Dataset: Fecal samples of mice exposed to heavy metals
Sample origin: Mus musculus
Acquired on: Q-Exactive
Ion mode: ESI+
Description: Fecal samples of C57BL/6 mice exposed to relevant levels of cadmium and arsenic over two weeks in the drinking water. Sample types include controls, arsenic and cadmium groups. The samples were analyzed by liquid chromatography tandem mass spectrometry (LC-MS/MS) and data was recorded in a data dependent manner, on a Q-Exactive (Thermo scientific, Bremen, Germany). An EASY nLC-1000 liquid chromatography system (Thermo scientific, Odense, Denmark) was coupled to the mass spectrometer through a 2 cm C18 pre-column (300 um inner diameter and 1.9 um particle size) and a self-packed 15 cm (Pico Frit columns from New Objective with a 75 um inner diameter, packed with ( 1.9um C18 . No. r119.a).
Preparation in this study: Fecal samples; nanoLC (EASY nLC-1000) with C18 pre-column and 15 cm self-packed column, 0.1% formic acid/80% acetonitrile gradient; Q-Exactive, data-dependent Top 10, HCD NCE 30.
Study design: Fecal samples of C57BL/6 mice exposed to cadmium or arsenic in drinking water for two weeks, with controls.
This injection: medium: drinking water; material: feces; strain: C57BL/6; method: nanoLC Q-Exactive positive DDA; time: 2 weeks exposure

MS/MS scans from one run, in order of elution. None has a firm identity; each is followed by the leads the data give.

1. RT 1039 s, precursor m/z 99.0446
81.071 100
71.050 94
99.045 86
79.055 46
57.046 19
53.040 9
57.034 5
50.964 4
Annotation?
The ion is C5H7O2+. This scan alone may not settle the call.

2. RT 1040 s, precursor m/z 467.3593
89.060 100 C4H9O2+
277.217 59
98.985 56
85.102 41 C6H13+
133.086 38 C6H13O3+
71.086 21 C5H11+
295.227 20
173.021 16
161.133 12 C12H17+
165.128 12 C11H17O+
83.086 11 C6H11+
149.133 11 C11H17+
113.097 11 C7H13O+
81.071 11 C6H9+
259.206 10
135.117 10 C10H15+
121.102 9 C9H13+
133.101 9 C10H13+
147.117 9 C11H15+
151.112 5 C10H15O+
73.065 5 C4H9O+
95.086 5 C7H11+
Identity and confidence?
Tentative composition C24H51O8+. This ion alone may not settle the call.

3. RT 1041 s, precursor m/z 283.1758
95.086 100 C7H11+
89.060 78 C4H9O2+
81.071 59 C6H9+
109.102 59 C8H13+
83.086 57 C6H11+
69.071 55 C5H9+
71.086 43 C5H11+
135.117 42 C10H15+
133.086 37 C6H13O3+
97.102 37 C7H13+
57.071 34 C4H9+
123.117 31 C9H15+
67.055 28 C5H7+
149.133 25 C11H17+
265.253 24
121.102 24 C9H13+
101.061 24 C5H9O2+
97.066 23 C6H9O+
71.050 22 C4H7O+
85.102 20 C6H13+
107.086 19 C8H11+
111.117 19 C8H15+
Annotation?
Likely formula C12H26O7 ([M+H]+, ion C12H27O7+).
Candidates for C12H26O7 [M+H]+, with the chance of each: 0.29 Hexaethylene glycol, OCCOCCOCCOCCOCCOCCO | 0.71 something else

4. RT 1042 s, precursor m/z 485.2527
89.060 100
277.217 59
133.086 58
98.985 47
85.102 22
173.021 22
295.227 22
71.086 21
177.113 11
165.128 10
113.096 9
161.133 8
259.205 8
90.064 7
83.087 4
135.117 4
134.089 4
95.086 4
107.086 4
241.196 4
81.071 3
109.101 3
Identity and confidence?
Fragments with one fitting formula: 161.133 C12H17+, 89.060 C4H9O2+, 85.102 C6H13+, 71.086 C5H11+. Commonly read as 89.060 (polyethylene glycol unit), though other structures fit. Tentative formulas, best first: C21H42O10P+ (score 0.13, explains 94%). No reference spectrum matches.

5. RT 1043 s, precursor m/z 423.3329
89.060 100 C4H9O2+
133.086 33 C6H13O3+
85.102 27 C6H13+
71.086 25 C5H11+
57.071 20 C4H9+
98.985 10
83.086 5 C6H11+
What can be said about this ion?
[M+H]+ of C22H46O7; a weak lead is CCCCCCCCCCOCCOCCOCCOCCOCCOCCO or something close to it.
Candidates for C22H46O7 [M+H]+, with the chance of each: 0.60 CCCCCCCCCCOCCOCCOCCOCCOCCOCCO | 0.40 something else

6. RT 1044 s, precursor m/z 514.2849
335.237 100 C24H31O+
208.064 68 C7H14NO4S+
126.022 65 C2H8NO3S+
317.228 22 C24H29+
353.248 19 C24H33O2+
211.148 18 C16H19+
261.164 15 C20H21+
460.254 14 C26H38NO4S+ loss of 3 H2O
253.159 14 C18H21O+
227.144 10 C16H19O+
209.133 9 C16H17+
225.165 8 C17H21+
235.148 7 C18H19+
95.086 6 C7H11+
241.159 6 C17H21O+
478.261 6 C26H40NO5S+ loss of 2 H2O
223.149 6 C17H19+
159.117 6 C12H15+
252.188 5
157.101 5 C12H13+
93.070 3
Annotation?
Tentatively 7-oxo-taurodeoxycholate, CC(CCC(=O)NCCS(=O)(=O)O)C1CCC2C3C(=O)CC4CC(O)CCC4(C)C3CC(O)C12C (C26H43NO7S, [M+H]+). Likely class: Steroids and steroid derivatives.
Candidates for C26H43NO7S [M+H]+, with the chance of each: 0.52 7-oxo-taurodeoxycholate, CC(CCC(=O)NCCS(=O)(=O)O)C1CCC2C3C(=O)CC4CC(O)CCC4(C)C3CC(O)C12C | 0.48 something else

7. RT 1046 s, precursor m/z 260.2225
183.175 100 C12H23O+ loss of C2H7NO2
95.086 75 C7H11+
109.102 73 C8H13+
165.164 48 C12H21+ loss of C2H9NO3
83.086 30 C6H11+
123.117 17 C9H15+
81.071 14 C6H9+
219.049 7
189.164 7 C14H21+ loss of H9NO3
161.096 5
144.045 5
227.912 5
97.102 4 C7H13+
97.065 4 C6H9O+
69.071 4 C5H9+
91.036 4
123.081 4
108.844 4
115.005 4
72.986 4
139.076 3
Which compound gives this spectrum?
Likely formula C14H26O3 ([M+NH4]+, ion C14H30NO3+).

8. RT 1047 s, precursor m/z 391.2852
355.264 100 C24H35O2+ loss of 2 H2O
149.024 46 C8H5O3+
159.117 22 C12H15+
213.164 17 C16H21+
337.253 15 C24H33O+ loss of 3 H2O
161.133 12 C12H17+
145.102 11 C11H13+
199.149 10 C15H19+
309.258 10 C23H33+ loss of CH6O4
81.071 9 C6H9+
147.117 9 C11H15+
95.086 9 C7H11+
133.102 9 C10H13+
227.180 9 C17H23+
105.070 9 C8H9+
107.086 8 C8H11+
121.102 8 C9H13+
373.277 7 C24H37O3+ loss of H2O
119.086 7 C9H11+
173.134 7 C13H17+
135.117 7 C10H15+
71.087 7 C5H11+
What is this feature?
Likely 12-Ketolithocholic acid, CC(CCC(=O)O)C1CCC2C3CCC4CC(O)CCC4(C)C3CC(=O)C12C or a close isomer (C24H38O4, [M+H]+).
Candidates for C24H38O4 [M+H]+, with the chance of each: 0.28 12-Ketolithocholic acid, CC(CCC(=O)O)C1CCC2C3CCC4CC(O)CCC4(C)C3CC(=O)C12C | 0.12 3beta-Hydroxy-11-oxo-5beta-cholan-24-oic Acid, CC(CCC(=O)O)C1CCC2C3CCC4CC(O)CCC4(C)C3C(=O)CC12C | 0.06 3alpha,7beta-Dihydroxy-5beta-chol-22-en-24-oic Acid, CC(C=CC(=O)O)C1CCC2C3C(O)CC4CC(O)CCC4(C)C3CCC12C | 0.05 7beta-Hydroxy-12-oxo-5beta-cholan-24-oic Acid, CC(CCC(=O)O)C1CCC2C3C(O)CC4CCCCC4(C)C3CC(=O)C12C | 0.49 something else

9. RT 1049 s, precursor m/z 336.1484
89.060 100 C4H9O2+
126.022 26 C2H8NO3S+
133.086 26 C6H13O3+
85.102 24 C6H13+
71.086 22 C5H11+
193.122 18 C12H17O2+
57.071 17 C4H9+
147.117 16 C11H15+
300.127 12 C14H22NO4S+ loss of 2 H2O
175.112 12 C12H15O+
90.064 10
221.118 9 C13H17O3+
195.123 8 C8H19O5+
165.128 8 C11H17O+
318.138 8 C14H24NO5S+ loss of H2O
290.141 7
107.071 6 C4H11O3+
133.101 4
151.097 3
95.086 3
60.045 3
Identity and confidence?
Likely formula C14H25NO6S ([M+H]+, ion C14H26NO6S+).

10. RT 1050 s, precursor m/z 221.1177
221.118 100 C13H17O3+ precursor
165.055 98 C9H9O3+ loss of C4H8
161.096 97 C11H13O+ loss of C2H4O2
179.107 85 C11H15O2+ loss of C2H2O
57.071 59 C4H9+
165.091 31 C10H13O2+ loss of C3H4O
193.159 25
203.107 24 C13H15O2+ loss of H2O
111.081 23 C7H11O+
137.096 23 C9H13O+ loss of C4H4O2
175.149 21
109.102 17 C8H13+
175.112 12 C12H15O+ loss of CH2O2
161.133 11
107.087 10 C8H11+
81.071 10 C6H9+
119.086 9 C9H11+
203.144 9
153.091 8 C9H13O2+ loss of C4H4O
133.102 8 C10H13+ loss of C3H4O3
163.111 8
95.086 8 C7H11+
What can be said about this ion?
The ion is C13H17O3+. This scan alone may not settle the call.

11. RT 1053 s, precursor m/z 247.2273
89.060 100
71.086 56 C5H11+
57.071 45 C4H9+
85.102 45 C6H13+
107.071 35 C4H11O3+
95.086 6 C7H11+
121.102 4 C9H13+
81.070 4 C6H9+
97.101 4
83.086 4
55.055 3
What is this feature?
[M+H]+ of C14H30O3; a weak lead is 2-(2-decoxyethoxy)ethanol, CCCCCCCCCCOCCOCCO or something close to it. Likely class: Organooxygen compounds.
Candidates for C14H30O3 [M+H]+, with the chance of each: 0.69 2-(2-decoxyethoxy)ethanol, CCCCCCCCCCOCCOCCO | 0.31 something else

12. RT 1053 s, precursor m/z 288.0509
198.055 100 C12H8NO2+ loss of C2H2O4
242.045 27 C13H8NO4+ loss of CH2O2
174.055 26 C10H8NO2+
170.060 24 C11H8NO+
69.071 10
95.086 10
111.117 6
214.050 5 C12H8NO3+ loss of C2H2O3
109.102 4
81.071 4
57.071 4
144.045 4
244.063 4
83.086 3
260.057 3
113.060 3
85.102 3
What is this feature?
Likely formula C14H9NO6 ([M+H]+, ion C14H10NO6+).

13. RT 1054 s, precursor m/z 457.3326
149.097 100 C10H13O+
98.985 42
175.149 36 C13H19+
387.108 32
189.164 32 C14H21+
109.102 29 C8H13+
199.149 27 C15H19+
173.133 24 C13H17+
187.149 24 C14H19+
177.164 22 C13H21+
135.117 15 C10H15+
121.101 15 C9H13+
119.086 15 C9H11+
159.118 15 C12H15+
337.251 14
95.086 14 C7H11+
161.133 13 C12H17+
185.133 13 C14H17+
145.102 13 C11H13+
411.325 13 C28H43O2+ loss of CH2O2
421.309 12 C29H41O2+ loss of 2 H2O
231.139 12 C15H19O2+
Annotation?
Likely formula C29H44O4 ([M+H]+, ion C29H45O4+).
Candidates for C29H44O4 [M+H]+, with the chance of each: 0.05 30-Norhederagenin, C=C1CCC2(C(=O)O)CCC3(C)C(=CCC4C5(C)CCC(O)C(C)(CO)C5CCC43C)C2C1 | 0.05 CC(C)=CCCC1=C2C(CC3(C)C2CC(O)C2C4(C)CCC(O)C(C)C4CCC23C)OC1=O | 0.90 something else

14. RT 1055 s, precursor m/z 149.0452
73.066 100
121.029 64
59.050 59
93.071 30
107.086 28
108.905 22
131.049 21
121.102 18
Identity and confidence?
Fragments with one fitting formula: 73.066 C4H9O+, 59.050 C3H7O+. No formula scored well. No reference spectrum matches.

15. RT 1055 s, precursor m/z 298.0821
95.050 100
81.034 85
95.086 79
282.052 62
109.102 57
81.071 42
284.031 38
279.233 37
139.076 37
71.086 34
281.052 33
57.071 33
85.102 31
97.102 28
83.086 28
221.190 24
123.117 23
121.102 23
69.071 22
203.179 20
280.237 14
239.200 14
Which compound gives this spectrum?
Fragments with one fitting formula: 97.102 C7H13+, 95.086 C7H11+, 95.050 C6H7O+, 85.102 C6H13+, 83.086 C6H11+, 81.071 C6H9+, 81.034 C5H5O+, 71.086 C5H11+, 69.071 C5H9+, 57.071 C4H9+. No formula scored well. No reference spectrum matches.

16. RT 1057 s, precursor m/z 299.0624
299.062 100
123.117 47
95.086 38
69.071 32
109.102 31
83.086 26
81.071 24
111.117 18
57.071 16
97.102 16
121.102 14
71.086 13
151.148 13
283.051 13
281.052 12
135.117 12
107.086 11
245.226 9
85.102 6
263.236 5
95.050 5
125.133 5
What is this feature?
Precursor loses H2O to 281.052. Fragments with one fitting formula: 97.102 C7H13+, 95.086 C7H11+, 95.050 C6H7O+, 85.102 C6H13+, 83.086 C6H11+, 81.071 C6H9+, 71.086 C5H11+, 69.071 C5H9+, 57.071 C4H9+. No formula scored well. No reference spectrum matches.

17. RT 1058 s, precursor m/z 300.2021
89.060 100 C4H9O2+
133.086 72 C6H13O3+
283.264 31
177.113 22
283.177 22 C12H27O7+ loss of NH3
109.102 20 C8H13+
95.086 15 C7H11+
69.071 14 C5H9+
81.071 13 C6H9+
123.117 13 C9H15+
97.102 12 C7H13+
83.086 5 C6H11+
111.117 5 C8H15+
149.132 5 C11H17+
71.086 4 C5H11+
265.144 4
67.055 4
239.150 4
93.071 4
110.105 4
57.071 3
195.123 3
What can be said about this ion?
Likely Hexaethylene glycol, OCCOCCOCCOCCOCCOCCO (C12H26O7, [M+NH4]+).
Candidates for C12H26O7 [M+NH4]+, with the chance of each: 0.89 Hexaethylene glycol, OCCOCCOCCOCCOCCOCCO | 0.11 something else

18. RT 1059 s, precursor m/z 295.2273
99.081 100 C6H11O+
71.086 81 C5H11+
93.070 79 C7H9+
179.143 78 C12H19O+
81.071 67 C6H9+
95.086 64 C7H11+
135.117 60 C10H15+
107.086 54 C8H11+
126.022 52
67.055 50 C5H7+
121.102 47 C9H13+
277.218 45 C18H29O2+ loss of H2O
83.086 43 C6H11+
151.112 42 C10H15O+
79.055 42 C6H7+
161.133 38 C12H17+
119.086 34 C9H11+
105.070 33 C8H9+
69.071 31 C5H9+
133.102 27 C10H13+
149.133 26 C11H17+
109.102 26 C8H13+
Best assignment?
Likely formula C18H30O3 ([M+H]+, ion C18H31O3+). Likely class: Fatty Acyls.

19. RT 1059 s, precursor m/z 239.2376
221.085 100
95.086 58 C7H11+
109.102 49 C8H13+
83.086 34 C6H11+
81.071 32 C6H9+
69.071 31 C5H9+
97.102 29 C7H13+
123.081 23
73.066 23 C4H9O+
163.149 23
57.071 14 C4H9+
73.048 14
91.058 13
71.050 13 C4H7O+
119.086 13
109.065 12
121.101 11 C9H13+
239.237 10 C16H31O+ precursor
67.055 10 C5H7+
221.117 9
167.056 8
123.118 8 C9H15+
Which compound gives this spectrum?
Likely formula C16H30O ([M+H]+, ion C16H31O+).

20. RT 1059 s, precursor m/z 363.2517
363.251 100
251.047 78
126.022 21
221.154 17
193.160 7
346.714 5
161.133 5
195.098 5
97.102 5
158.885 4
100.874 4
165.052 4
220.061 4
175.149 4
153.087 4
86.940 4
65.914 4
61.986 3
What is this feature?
The ion is C20H36NaO4+. This ion alone may not settle the call.

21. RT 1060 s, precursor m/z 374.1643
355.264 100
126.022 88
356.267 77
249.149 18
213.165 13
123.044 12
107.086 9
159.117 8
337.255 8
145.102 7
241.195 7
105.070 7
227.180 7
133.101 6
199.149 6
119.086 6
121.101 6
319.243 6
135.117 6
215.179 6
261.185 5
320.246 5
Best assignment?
Fragments with one fitting formula: 159.117 C12H15+, 145.102 C11H13+, 135.117 C10H15+, 133.101 C10H13+, 121.101 C9H13+, 119.086 C9H11+, 107.086 C8H11+, 105.070 C8H9+. No formula scored well. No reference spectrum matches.

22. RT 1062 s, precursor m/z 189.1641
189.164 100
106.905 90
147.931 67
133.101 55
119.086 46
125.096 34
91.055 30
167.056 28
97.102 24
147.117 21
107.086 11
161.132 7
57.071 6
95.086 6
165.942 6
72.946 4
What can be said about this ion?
Tentative composition C14H21+.
